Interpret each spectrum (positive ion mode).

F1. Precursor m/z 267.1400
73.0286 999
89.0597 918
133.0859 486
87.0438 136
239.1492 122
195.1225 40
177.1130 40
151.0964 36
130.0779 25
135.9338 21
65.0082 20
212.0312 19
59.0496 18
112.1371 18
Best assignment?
Small ions: 89.0597 C4H9O2+, 87.0438 C4H7O2+, 73.0286 C3H5O2+. Often a marker: 89.0597 (polyethylene glycol unit); isomers are possible. Observed at 2.9 min.

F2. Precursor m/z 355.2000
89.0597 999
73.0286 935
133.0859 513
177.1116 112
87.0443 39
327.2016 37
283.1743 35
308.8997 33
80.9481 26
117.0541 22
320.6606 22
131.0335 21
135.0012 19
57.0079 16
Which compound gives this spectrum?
Small ions: 133.0859 C6H13O3+, 89.0597 C4H9O2+, 73.0286 C3H5O2+. Often a marker: 133.0859 (polyethylene glycol unit), 89.0597 (polyethylene glycol unit); isomers are possible. Tentative formulas, best first: C17H33NaO4P+ (score 0.18, explains 76%). Observed at 2.9 min.

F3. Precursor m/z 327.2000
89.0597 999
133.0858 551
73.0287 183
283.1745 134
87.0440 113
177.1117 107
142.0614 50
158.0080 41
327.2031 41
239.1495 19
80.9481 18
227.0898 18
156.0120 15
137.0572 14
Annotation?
Likely heptaethylene glycol, OCCOCCOCCOCCOCCOCCOCCO (C14H30O8, [M+H]+). Observed at 2.9 min.
Possible structures for C14H30O8 [M+H]+ (probability): heptaethylene glycol, OCCOCCOCCOCCOCCOCCOCCO (0.74); none of these (0.26)
Peak formulas, by exact mass: 327.2031 = C14H31O8+ precursor; 283.1745 = C12H27O7+; 177.1117 = C8H17O4+; 133.0858 = C6H13O3+; 89.0597 = C4H9O2+; 87.0440 = C4H7O2+; 73.0287 = C3H5O2+

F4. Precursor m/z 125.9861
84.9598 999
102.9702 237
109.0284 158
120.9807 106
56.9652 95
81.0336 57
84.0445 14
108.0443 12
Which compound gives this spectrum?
Probably not a sample metabolite as such: calcium adduct ion, CaC3H4NO2+. Observed at 2.9 min.

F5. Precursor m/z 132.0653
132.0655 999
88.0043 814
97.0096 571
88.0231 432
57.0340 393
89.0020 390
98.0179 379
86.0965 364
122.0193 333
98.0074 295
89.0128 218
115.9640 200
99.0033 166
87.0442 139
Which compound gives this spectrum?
Best ion formula, uncertain: C5H10NO3+. This spectrum alone may not be enough to confirm it. Some main peaks are unassigned, so the spectrum may be mixed. Observed at 2.9 min.

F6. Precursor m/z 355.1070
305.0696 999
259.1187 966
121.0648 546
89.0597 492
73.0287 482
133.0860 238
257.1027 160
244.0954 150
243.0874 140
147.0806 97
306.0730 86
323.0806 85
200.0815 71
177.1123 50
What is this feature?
Best ion formula, uncertain: C14H19N4O5S+. Observed at 2.9 min.
Peak formulas, by exact mass: 323.0806 = C13H15N4O4S+; 305.0696 = C13H13N4O3S+; 259.1187 = C13H15N4O2+; 257.1027 = C13H13N4O2+; 244.0954 = C12H12N4O2+•; 243.0874 = C12H11N4O2+; 200.0815 = C11H10N3O+; 147.0806 = C10H11O+; 133.0860 = C6H13O3+; 121.0648 = C8H9O+; 89.0597 = C4H9O2+; 73.0287 = C3H5O2+

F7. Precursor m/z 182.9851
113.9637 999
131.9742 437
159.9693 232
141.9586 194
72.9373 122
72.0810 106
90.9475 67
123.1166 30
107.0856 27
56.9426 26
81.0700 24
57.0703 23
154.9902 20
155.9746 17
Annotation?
Reads as inorganic or metal-containing ion. Observed at 2.9 min.

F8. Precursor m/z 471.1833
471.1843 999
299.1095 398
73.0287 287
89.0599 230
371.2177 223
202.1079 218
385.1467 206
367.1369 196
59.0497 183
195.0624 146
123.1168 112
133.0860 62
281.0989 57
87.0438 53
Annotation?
C20H32NaO11+; most likely C20H32O11 as [M+Na]+. No structure assigned. This scan alone may not settle the call. Observed at 3.0 min.
Possible structures for C20H32O11 [M+Na]+ (probability): CC(O)CC(=O)OC(C)CC(=O)OC(C)CC(=O)OC(C)CC(=O)OC(C)CC(=O)O (0.34); COCOC(C=CC(=O)O)C(C)OC(=O)C=CC(OCOC)C(C)OC(=O)CC(C)O (0.03); none of these (0.63)
Peak formulas, by exact mass: 471.1843 = C20H32NaO11+ precursor; 385.1467 = C16H26NaO9+; 299.1095 = C12H20NaO7+; 281.0989 = C12H18NaO6+; 195.0624 = C8H12NaO4+; 133.0860 = C6H13O3+; 123.1168 = C9H15+; 89.0599 = C4H9O2+; 87.0438 = C4H7O2+; 73.0287 = C3H5O2+; 59.0497 = C3H7O+

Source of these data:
Source given for the study: environmental samples
Instrument: Q Exactive
Preparation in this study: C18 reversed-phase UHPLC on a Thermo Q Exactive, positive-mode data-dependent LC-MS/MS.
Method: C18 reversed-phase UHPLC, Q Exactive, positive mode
Project: EMP 500 Metabolomics
